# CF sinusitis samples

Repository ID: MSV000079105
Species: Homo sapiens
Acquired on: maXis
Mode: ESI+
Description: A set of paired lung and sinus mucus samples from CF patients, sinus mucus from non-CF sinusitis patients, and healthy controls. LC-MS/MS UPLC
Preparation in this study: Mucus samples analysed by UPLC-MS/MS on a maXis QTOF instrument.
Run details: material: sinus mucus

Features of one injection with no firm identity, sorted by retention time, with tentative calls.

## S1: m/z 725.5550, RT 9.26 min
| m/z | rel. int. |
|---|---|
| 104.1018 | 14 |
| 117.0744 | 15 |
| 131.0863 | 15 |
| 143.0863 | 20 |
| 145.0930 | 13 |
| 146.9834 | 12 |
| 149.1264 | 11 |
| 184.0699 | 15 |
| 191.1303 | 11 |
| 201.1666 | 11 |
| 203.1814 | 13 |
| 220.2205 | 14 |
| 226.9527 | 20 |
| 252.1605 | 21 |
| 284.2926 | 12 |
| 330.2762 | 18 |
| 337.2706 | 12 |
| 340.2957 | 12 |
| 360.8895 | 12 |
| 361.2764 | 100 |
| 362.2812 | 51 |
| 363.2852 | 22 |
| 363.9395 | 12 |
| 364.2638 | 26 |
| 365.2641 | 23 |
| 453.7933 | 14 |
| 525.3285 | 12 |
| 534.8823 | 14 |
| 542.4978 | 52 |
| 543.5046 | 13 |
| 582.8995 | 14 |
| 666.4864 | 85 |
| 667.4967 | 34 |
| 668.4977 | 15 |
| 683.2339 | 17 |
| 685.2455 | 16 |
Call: Tentative composition C40H79NaO7P+. Another ion of the same compound would help confirm this.

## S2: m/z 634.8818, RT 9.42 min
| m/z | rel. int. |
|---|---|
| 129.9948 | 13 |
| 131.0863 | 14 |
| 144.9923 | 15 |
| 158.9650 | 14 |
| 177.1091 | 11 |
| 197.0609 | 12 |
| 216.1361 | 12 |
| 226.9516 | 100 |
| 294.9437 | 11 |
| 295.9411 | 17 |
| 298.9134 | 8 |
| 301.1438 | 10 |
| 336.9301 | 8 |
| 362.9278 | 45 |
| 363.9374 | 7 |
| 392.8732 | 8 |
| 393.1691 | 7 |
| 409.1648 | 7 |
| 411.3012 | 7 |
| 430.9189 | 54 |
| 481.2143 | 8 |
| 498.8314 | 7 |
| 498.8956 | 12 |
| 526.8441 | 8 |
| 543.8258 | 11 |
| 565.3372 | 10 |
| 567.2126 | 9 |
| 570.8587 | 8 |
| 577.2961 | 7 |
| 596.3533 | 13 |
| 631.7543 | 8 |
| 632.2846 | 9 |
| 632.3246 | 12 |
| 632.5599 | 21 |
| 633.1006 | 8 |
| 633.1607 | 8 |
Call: Reads as inorganic or metal-containing ion. A better scan would help confirm this.

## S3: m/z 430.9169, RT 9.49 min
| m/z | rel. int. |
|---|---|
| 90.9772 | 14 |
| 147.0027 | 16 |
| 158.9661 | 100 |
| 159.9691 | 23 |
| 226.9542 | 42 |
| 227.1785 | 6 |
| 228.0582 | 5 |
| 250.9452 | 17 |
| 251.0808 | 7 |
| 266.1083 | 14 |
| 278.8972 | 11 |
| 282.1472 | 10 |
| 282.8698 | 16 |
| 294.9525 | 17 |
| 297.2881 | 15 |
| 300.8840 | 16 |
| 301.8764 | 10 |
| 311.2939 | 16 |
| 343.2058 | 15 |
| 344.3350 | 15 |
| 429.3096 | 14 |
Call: Reads as inorganic or metal-containing ion. A better scan would help confirm this.

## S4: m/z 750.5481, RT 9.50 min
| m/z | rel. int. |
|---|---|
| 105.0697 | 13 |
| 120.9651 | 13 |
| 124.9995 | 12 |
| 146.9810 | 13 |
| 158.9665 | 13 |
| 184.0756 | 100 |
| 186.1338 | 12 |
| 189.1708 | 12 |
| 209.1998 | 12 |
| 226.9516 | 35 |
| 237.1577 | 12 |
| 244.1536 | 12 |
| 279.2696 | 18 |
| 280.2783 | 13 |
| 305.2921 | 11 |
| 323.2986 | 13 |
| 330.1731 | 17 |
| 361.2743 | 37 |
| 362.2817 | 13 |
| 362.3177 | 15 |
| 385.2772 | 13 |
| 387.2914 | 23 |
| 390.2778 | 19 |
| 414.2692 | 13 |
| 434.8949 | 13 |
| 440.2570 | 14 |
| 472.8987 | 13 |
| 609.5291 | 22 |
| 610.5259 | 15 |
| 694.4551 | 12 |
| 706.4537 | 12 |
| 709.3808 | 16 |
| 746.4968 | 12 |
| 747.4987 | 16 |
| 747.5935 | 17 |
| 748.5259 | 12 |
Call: Tentative composition C43H77NO7P+.

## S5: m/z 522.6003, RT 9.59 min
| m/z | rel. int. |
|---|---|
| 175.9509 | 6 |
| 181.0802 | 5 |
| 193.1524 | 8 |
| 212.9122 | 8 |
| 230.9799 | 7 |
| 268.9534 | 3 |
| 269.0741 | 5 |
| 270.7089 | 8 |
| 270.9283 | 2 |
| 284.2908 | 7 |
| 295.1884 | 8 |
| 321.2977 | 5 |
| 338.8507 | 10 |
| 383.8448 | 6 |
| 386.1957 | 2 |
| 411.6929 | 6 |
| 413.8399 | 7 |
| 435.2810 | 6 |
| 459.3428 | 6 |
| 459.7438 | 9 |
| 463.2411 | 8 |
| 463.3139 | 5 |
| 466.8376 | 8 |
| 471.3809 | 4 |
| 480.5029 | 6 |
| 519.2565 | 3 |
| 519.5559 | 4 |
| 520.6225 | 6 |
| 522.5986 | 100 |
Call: Tentative composition C36H76N+.

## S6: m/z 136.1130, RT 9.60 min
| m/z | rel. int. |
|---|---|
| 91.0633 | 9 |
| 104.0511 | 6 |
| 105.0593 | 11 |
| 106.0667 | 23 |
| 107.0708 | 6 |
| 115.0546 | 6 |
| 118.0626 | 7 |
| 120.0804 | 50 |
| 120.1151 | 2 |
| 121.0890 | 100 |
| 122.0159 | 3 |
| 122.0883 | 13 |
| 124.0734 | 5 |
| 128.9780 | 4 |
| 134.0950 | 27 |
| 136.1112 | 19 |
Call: Composition C9H14N+; not identified further. A better scan would help confirm this.
Peaks: 120.0804 = C8H10N+; 121.0890 = C8H11N+•; 136.1112 = precursor

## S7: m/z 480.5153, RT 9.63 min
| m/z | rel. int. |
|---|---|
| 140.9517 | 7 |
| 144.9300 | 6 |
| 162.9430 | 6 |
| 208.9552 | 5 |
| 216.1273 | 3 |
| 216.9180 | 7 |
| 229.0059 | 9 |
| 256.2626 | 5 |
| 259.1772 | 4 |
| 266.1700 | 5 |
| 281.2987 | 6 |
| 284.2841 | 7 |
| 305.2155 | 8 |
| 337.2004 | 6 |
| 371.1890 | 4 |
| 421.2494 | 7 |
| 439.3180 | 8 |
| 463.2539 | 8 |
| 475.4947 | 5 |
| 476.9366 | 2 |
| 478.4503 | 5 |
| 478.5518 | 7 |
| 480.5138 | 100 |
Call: Tentative composition C32H66NO+. A better scan would help confirm this.

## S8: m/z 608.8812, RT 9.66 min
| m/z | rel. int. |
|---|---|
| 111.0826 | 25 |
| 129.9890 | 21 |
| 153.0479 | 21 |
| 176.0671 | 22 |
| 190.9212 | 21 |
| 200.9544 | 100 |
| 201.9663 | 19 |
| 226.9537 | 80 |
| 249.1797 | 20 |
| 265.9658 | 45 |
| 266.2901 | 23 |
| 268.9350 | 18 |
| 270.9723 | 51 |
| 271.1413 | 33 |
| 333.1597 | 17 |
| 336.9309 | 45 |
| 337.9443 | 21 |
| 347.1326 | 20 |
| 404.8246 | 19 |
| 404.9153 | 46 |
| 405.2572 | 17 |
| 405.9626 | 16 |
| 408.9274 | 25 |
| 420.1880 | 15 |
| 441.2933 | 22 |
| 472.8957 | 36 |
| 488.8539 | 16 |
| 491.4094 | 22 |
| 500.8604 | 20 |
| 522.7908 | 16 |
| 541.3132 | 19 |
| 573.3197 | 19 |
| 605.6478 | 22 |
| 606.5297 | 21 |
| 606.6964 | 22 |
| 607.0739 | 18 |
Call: Reads as inorganic or metal-containing ion.

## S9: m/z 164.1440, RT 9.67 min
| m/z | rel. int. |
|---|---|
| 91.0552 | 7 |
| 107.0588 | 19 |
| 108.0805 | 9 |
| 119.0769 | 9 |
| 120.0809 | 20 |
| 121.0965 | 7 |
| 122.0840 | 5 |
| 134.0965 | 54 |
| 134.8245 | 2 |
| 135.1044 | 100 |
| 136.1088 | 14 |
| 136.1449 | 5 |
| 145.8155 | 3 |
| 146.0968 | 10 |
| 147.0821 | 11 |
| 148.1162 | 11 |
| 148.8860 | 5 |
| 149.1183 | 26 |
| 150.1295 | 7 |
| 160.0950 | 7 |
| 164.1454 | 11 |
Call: Likely formula C11H17N ([M+H]+, ion C11H18N+). A better scan would help confirm this.
Peaks: 91.0552 = C7H7+; 108.0805 = C7H10N+; 120.0809 = C8H10N+; 134.0965 = C9H12N+; 135.1044 = C9H13N+•; 164.1454 = precursor

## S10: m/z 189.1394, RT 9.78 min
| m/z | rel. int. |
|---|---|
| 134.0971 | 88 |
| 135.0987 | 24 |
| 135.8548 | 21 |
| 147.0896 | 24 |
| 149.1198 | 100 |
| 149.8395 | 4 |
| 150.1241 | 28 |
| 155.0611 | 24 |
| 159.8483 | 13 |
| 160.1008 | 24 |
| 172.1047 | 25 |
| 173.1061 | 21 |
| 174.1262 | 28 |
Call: Likely formula C12H16N2 ([M+H]+, ion C12H17N2+). A better scan would help confirm this.
Peaks: 134.0971 = C9H12N+; 149.1198 = C10H15N+•; 160.1008 = C10H12N2+•

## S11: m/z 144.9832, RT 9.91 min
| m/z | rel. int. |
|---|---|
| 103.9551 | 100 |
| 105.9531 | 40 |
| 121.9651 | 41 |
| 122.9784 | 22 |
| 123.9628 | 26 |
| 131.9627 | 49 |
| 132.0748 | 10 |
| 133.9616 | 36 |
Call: Reads as inorganic or metal-containing ion.

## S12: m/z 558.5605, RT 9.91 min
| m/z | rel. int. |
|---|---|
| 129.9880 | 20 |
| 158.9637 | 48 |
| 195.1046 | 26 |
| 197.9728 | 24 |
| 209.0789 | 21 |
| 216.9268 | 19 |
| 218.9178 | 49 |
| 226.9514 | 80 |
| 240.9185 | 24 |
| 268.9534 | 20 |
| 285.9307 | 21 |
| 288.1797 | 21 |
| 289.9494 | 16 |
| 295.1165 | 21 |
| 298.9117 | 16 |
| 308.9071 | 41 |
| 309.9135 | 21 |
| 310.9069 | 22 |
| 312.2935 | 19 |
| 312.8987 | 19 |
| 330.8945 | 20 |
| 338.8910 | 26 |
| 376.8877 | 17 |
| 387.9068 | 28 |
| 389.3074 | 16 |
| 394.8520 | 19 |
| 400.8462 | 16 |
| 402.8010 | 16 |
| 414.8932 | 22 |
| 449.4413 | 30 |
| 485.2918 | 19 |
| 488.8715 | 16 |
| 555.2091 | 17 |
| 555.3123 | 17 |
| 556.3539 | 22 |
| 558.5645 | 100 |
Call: Reads as inorganic or metal-containing ion.

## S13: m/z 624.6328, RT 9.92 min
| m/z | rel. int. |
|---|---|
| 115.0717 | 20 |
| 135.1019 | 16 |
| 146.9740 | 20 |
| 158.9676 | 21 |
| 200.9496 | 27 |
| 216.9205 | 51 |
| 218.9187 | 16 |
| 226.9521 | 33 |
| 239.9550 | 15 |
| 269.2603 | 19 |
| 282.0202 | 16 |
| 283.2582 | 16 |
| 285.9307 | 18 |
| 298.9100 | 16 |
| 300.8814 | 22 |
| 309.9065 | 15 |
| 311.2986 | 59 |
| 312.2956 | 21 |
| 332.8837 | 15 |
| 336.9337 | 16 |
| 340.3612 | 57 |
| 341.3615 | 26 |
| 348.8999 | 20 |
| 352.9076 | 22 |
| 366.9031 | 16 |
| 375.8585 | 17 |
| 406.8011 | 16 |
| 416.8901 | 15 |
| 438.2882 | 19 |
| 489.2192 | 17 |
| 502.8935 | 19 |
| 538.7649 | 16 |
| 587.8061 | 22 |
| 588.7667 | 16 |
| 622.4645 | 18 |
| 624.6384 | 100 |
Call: Reads as inorganic or metal-containing ion.

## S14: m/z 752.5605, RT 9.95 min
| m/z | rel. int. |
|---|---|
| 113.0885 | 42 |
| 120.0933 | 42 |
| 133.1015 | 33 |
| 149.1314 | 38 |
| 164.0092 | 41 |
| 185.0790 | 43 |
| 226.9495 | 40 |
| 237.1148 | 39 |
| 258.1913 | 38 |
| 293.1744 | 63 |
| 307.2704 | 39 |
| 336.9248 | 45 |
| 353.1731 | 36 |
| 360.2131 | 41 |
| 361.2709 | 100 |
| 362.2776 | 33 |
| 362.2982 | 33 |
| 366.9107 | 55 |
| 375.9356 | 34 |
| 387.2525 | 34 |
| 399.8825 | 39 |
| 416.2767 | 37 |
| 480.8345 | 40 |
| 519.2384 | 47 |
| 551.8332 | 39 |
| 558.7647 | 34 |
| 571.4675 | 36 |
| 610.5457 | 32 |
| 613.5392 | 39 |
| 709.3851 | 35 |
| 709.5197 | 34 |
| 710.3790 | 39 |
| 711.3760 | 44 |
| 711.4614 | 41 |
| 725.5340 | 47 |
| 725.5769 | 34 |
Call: Tentative composition C43H79NO7P+. A better scan would help confirm this.

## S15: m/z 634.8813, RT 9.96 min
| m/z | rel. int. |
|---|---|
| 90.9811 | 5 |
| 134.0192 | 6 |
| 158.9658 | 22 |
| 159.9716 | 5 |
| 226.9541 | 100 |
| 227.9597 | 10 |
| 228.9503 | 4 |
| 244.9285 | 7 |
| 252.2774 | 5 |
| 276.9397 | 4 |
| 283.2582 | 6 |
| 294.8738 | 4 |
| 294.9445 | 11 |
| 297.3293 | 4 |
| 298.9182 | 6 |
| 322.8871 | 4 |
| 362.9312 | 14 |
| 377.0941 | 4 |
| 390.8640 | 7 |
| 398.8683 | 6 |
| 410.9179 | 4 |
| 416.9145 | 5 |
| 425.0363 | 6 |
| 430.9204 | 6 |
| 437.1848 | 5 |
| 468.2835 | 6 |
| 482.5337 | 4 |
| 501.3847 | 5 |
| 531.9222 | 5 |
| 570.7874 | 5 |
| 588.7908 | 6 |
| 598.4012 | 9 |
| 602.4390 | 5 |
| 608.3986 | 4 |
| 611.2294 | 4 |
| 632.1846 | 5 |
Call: Reads as inorganic or metal-containing ion.
